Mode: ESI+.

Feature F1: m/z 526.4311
<57.0705, 8> (C4H9+)
<74.0970, 29>
<81.0701, 5> (C6H9+)
<89.0601, 100>
<90.0632, 4>
<95.0857, 4> (C7H11+)
<133.0859, 51>
<177.1112, 9>
<303.3281, 6>
<327.1988, 5>
Call: Tentative composition C27H60NO8+. Class: Organooxygen compounds. (p = 0.62). It comes off at 11.2 min.

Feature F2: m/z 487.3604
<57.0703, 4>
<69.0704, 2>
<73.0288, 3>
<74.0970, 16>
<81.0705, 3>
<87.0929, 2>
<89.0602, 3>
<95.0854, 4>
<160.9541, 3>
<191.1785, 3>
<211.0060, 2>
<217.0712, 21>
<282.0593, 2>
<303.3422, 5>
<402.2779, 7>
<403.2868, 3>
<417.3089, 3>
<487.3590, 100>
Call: Ion formula C25H52NaO7+; adduct and structure open. Another ion of the same compound would help confirm this. It comes off at 11.2 min.

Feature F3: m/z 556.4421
<57.0705, 14> (C4H9+)
<74.0969, 72>
<81.0704, 12> (C6H9+)
<89.0602, 100> (C4H9O2+)
<93.0703, 8> (C7H9+)
<95.0860, 19> (C7H11+)
<107.0859, 8> (C8H11+)
<109.1014, 12> (C8H13+)
<119.0864, 7> (C9H11+)
<121.1015, 7>
<133.0859, 43>
<133.1013, 8>
<135.1164, 8>
<157.1015, 6>
<159.1170, 6>
<177.1115, 11> (C8H17O4+)
<191.1784, 19>
<556.4409, 12> (C28H62NO9+ (precursor))
Call: Tentative composition C28H62NO9+. (p = 0.85). It comes off at 11.2 min.

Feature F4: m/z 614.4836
<57.0705, 16> (C4H9+)
<74.0970, 100>
<81.0704, 9> (C6H9+)
<87.0448, 5> (C4H7O2+)
<89.0602, 77> (C4H9O2+)
<95.0857, 10> (C7H11+)
<107.0856, 7> (C8H11+)
<109.1016, 9> (C8H13+)
<121.1011, 8>
<133.0859, 39>
<177.1117, 9> (C8H17O4+)
<191.1796, 15> (C14H23+)
<303.3343, 5>
Call: Tentative composition C31H68NO10+. A better scan would help confirm this. (p = 0.74). It comes off at 11.2 min.

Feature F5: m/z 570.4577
<57.0705, 7> (C4H9+)
<69.0703, 6> (C5H9+)
<74.0970, 68>
<81.0704, 6> (C6H9+)
<87.0444, 4> (C4H7O2+)
<89.0602, 100> (C4H9O2+)
<95.0859, 13> (C7H11+)
<107.0854, 6> (C8H11+)
<109.1011, 8> (C8H13+)
<121.1014, 7>
<133.0859, 50>
<135.1169, 5>
<161.1324, 4> (C12H17+)
<177.1116, 11> (C8H17O4+)
<191.1789, 15> (C14H23+)
<303.3211, 6>
Call: Tentative composition C29H64NO9+. Class: Organooxygen compounds. A better scan would help confirm this. (p = 0.79). It comes off at 11.2 min.

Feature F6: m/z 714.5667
<57.0705, 12> (C4H9+)
<74.0970, 100>
<75.1003, 4>
<81.0707, 5> (C6H9+)
<95.0860, 6> (C7H11+)
<107.0860, 4> (C8H11+)
<109.1014, 7> (C8H13+)
<121.1013, 5>
<123.1167, 5>
<191.1791, 12> (C14H23+)
<301.2163, 13> (C20H29O2+)
Call: Tentative composition C44H76NO6+. (p = 0.60). It comes off at 11.2 min.

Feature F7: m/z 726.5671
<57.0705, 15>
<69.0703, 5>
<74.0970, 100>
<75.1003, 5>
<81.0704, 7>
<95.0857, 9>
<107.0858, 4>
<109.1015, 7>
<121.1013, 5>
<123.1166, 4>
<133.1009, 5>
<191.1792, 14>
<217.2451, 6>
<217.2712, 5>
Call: Fragments with one fitting formula: 109.1015 C8H13+, 95.0857 C7H11+, 81.0704 C6H9+, 74.0970 C4H12N+. Tentative formulas, best first: C45H76NO6+ (score 0.38, explains 73%). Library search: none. It comes off at 11.2 min.

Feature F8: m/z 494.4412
<57.0705, 15> (C4H9+)
<69.0704, 5> (C5H9+)
<71.0860, 5> (C5H11+)
<74.0970, 100>
<75.1005, 5>
<89.0601, 56>
<109.1013, 4> (C8H13+)
<133.0858, 28>
<177.1121, 7>
<283.1755, 8>
Call: Tentative composition C27H60NO6+. (p = 0.81). It comes off at 11.2 min.

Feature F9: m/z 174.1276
<77.9551, 2>
<81.0704, 2> (C6H9+ (loss of C6H7N))
<95.0851, 3> (C7H11+ (loss of C5H5N))
<107.0859, 2> (C8H11+ (loss of C4H5N))
<118.0651, 9> (C8H8N+ (loss of C4H8))
<132.0806, 26> (C9H10N+ (loss of C3H6))
<133.1010, 5>
<144.0794, 3>
<145.0883, 5>
<146.0948, 2>
<148.0970, 5>
<159.1042, 6> (C11H13N+•)
<174.1275, 100> (C12H16N+ (precursor))
Call: Likely 2,2,4-Trimethyl-1,2-dihydroquinoline, CC1=CC(C)(C)Nc2ccccc21 (C12H15N, [M+H]+). Class: Quinolines and derivatives. (p = 0.76). It comes off at 11.2 min.
Structure candidates for C12H15N [M+H]+, most likely first: 2,2,4-Trimethyl-1,2-dihydroquinoline, CC1=CC(C)(C)Nc2ccccc21 0.76; none of these 0.24

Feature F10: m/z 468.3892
<57.0705, 15> (C4H9+)
<69.0703, 13> (C5H9+)
<71.0858, 11> (C5H11+)
<74.0969, 28>
<81.0702, 10> (C6H9+)
<83.0860, 8> (C6H11+)
<89.0602, 100>
<95.0855, 10> (C7H11+)
<97.1016, 6> (C7H13+)
<109.1012, 5> (C8H13+)
<133.0860, 46>
<135.1160, 6>
<177.1117, 9>
<283.1742, 13>
<303.3295, 8>
<386.2831, 7>
<395.3345, 7>
<397.3481, 6>
Call: Tentative composition C24H54NO7+. Class: Organooxygen compounds. (p = 0.77). It comes off at 11.2 min.

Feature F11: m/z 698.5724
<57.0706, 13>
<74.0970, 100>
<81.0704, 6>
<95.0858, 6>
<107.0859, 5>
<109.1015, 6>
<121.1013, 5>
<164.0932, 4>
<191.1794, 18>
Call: Fragments with one fitting formula: 109.1015 C8H13+, 107.0859 C8H11+, 95.0858 C7H11+, 81.0704 C6H9+, 74.0970 C4H12N+. Tentative formulas, best first: C44H76NO5+ (score 0.23, explains 75%). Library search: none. It comes off at 11.2 min.

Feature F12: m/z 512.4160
<57.0705, 11> (C4H9+)
<71.0859, 4> (C5H11+)
<74.0970, 100>
<85.1017, 6> (C6H13+)
<89.0602, 100> (C4H9O2+)
<95.0859, 6> (C7H11+)
<109.1010, 4> (C8H13+)
<133.0859, 45>
<177.1121, 11> (C8H17O4+)
<191.1791, 4> (C14H23+)
<217.2061, 20>
<303.3383, 6>
<327.2002, 5>
<429.2968, 4>
Call: Tentative composition C26H58NO8+. Class: Organooxygen compounds. (p = 0.89). It comes off at 11.2 min.

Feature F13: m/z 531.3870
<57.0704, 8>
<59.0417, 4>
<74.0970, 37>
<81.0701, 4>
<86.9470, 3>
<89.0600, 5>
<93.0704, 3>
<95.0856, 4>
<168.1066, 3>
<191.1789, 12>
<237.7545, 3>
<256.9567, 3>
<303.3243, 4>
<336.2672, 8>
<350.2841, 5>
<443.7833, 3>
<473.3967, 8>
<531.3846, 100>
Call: Ion formula C27H56NaO8+; adduct and structure open. Another ion of the same compound would help confirm this. It comes off at 11.3 min.

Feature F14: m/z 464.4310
<57.0705, 12> (C4H9+)
<69.0703, 4> (C5H9+)
<71.0861, 11> (C5H11+)
<74.0970, 100>
<75.1003, 6>
<81.0704, 5> (C6H9+)
<83.0859, 5> (C6H11+)
<89.0602, 11>
<95.0857, 9> (C7H11+)
<109.1013, 5> (C8H13+)
<133.0859, 4>
<212.1058, 9>
<338.2469, 7>
<393.3165, 5>
Call: Tentative composition C26H58NO5+. Another ion of the same compound would help confirm this. (p = 0.53). It comes off at 11.3 min.

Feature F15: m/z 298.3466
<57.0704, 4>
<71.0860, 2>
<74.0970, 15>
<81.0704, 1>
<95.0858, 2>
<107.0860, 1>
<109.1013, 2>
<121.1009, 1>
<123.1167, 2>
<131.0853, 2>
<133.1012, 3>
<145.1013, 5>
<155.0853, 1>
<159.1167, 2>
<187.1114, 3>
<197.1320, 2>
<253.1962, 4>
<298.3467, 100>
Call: Ion formula C20H44N+; adduct and structure open. It comes off at 11.3 min.

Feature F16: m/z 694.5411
<57.0705, 15> (C4H9+)
<69.0702, 4> (C5H9+)
<74.0970, 100> (C4H12N+)
<81.0702, 4> (C6H9+)
<95.0859, 7> (C7H11+)
<107.0854, 5> (C8H11+)
<109.1010, 5> (C8H13+)
<121.1012, 5>
<133.1009, 4>
<191.1791, 13> (C14H23+)
Call: Tentative composition C44H72NO5+. (p = 0.53). It comes off at 11.3 min.

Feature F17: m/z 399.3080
<57.0706, 12> (C4H9+)
<69.0706, 9> (C5H9+)
<71.0859, 5> (C5H11+)
<73.0292, 7> (C3H5O2+)
<74.0970, 19>
<81.0703, 5> (C6H9+)
<83.0860, 6> (C6H11+)
<84.9155, 3>
<88.9733, 4>
<95.0857, 6> (C7H11+)
<96.9333, 4>
<97.1016, 3> (C7H13+)
<129.9876, 6>
<311.2942, 5> (C20H39O2+ (loss of CH5NaO3))
<399.3089, 100> (C21H44NaO5+ (precursor))
Call: Ion C21H44NaO5+, likely [M+Na]+ of C21H44O5; structure open. Class: Organooxygen compounds. Another ion of the same compound would help confirm this. (p = 0.81). It comes off at 11.3 min.

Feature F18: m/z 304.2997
<57.0704, 8> (C4H9+)
<58.0659, 2> (C3H8N+)
<71.0860, 4> (C5H11+)
<80.0500, 48> (C5H6N+)
<81.0533, 2>
<91.0546, 8> (C7H7+)
<95.0854, 3> (C7H11+)
<107.0858, 2> (C8H11+)
<109.1015, 2> (C8H13+)
<135.1164, 2>
<191.1790, 4> (C14H23+)
<212.2371, 3> (C14H30N+ (loss of C7H8))
<304.2995, 100> (C21H38N+ (precursor))
Call: Tentatively Benzododecinium, CCCCCCCCCCCC[N+](C)(C)Cc1ccccc1 or a related isomer (C21H38N, [M]+). (p = 0.67). It comes off at 11.3 min.
Structure candidates for C21H38N [M]+, most likely first: Benzododecinium, CCCCCCCCCCCC[N+](C)(C)Cc1ccccc1 0.67; Cetylpyridinium, CCCCCCCCCCCCCCCC[n+]1ccccc1 0.06; none of these 0.27

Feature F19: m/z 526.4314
<57.0705, 4> (C4H9+)
<74.0970, 25>
<89.0602, 100>
<90.0636, 4>
<95.0858, 5> (C7H11+)
<133.0860, 51>
<177.1122, 11>
<327.1995, 6>
Call: Tentative composition C27H60NO8+. Class: Organooxygen compounds. (p = 0.62). It comes off at 11.3 min.

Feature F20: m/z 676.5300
<57.0706, 11> (C4H9+)
<74.0970, 100>
<95.0860, 4> (C7H11+)
<191.1791, 9> (C14H23+)
<251.1796, 5> (C19H23+)
<297.1842, 4>
Call: Tentative composition C44H70NO4+. (p = 0.53). It comes off at 11.3 min.

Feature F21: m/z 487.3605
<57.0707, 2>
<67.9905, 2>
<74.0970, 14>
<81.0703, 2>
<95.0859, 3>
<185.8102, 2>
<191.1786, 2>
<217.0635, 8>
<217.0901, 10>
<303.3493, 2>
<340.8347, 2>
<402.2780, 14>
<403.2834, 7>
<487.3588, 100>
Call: Ion formula C25H52NaO7+; adduct and structure open. Another ion of the same compound would help confirm this. It comes off at 11.3 min.

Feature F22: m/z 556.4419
<57.0706, 12> (C4H9+)
<69.0705, 12> (C5H9+)
<74.0970, 71>
<81.0703, 16> (C6H9+)
<89.0602, 100> (C4H9O2+)
<93.0705, 8> (C7H9+)
<95.0859, 18> (C7H11+)
<107.0857, 13> (C8H11+)
<109.1015, 17> (C8H13+)
<119.0856, 7> (C9H11+)
<121.1011, 13>
<133.0859, 51>
<133.1013, 8>
<135.1165, 9>
<177.1123, 12> (C8H17O4+)
<191.1793, 20> (C14H23+)
<303.3210, 8>
<556.4380, 12> (C28H62NO9+ (precursor))
Call: Tentative composition C28H62NO9+. (p = 0.85). It comes off at 11.3 min.

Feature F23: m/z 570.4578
<57.0706, 6> (C4H9+)
<74.0970, 33>
<81.0705, 7> (C6H9+)
<89.0602, 100> (C4H9O2+)
<93.0703, 5> (C7H9+)
<95.0860, 10> (C7H11+)
<107.0859, 4> (C8H11+)
<109.1014, 6> (C8H13+)
<133.0860, 41>
<177.1122, 9> (C8H17O4+)
<191.1796, 10> (C14H23+)
Call: Tentative composition C29H64NO9+. Class: Organooxygen compounds. (p = 0.83). It comes off at 11.3 min.

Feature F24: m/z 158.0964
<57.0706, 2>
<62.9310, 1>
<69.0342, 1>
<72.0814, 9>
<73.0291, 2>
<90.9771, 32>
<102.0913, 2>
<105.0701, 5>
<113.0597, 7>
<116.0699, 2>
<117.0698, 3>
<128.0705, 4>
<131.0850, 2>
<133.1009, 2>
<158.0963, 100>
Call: Tentative composition C11H12N+. Possibly formed in the source. It comes off at 11.3 min.

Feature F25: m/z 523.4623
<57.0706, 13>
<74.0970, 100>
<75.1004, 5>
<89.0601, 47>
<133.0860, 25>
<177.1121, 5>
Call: Fragments with one fitting formula: 89.0601 C4H9O2+. Often a marker: 89.0601 (polyethylene glycol unit); isomers are possible. No confident formula. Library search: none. It comes off at 11.3 min.

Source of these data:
Source given for the study: environmental samples
Acquired on: Q Exactive HF
Preparation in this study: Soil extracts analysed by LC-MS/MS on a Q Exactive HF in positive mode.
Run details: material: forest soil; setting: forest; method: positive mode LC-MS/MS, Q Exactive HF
Title: Tuebingen Forest Soil Meta-Metabolome
MassIVE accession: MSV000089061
